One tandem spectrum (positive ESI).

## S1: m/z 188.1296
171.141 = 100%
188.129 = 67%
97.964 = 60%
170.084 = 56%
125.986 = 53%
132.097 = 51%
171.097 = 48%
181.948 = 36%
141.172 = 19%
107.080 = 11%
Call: Best ion formula, uncertain: C9H18NO3+. A better scan would help confirm this. Much of the strong signal is not assigned to this ion. Observed at 58 s.

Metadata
Source: Homo sapiens
Mass spectrometer: maXis
Treatment: common beauty products applied
Time: week 5.5
Method: C18 positive ESI, maXis Q-TOF
Clinical group: healthy
Material: skin swab, Face
Study: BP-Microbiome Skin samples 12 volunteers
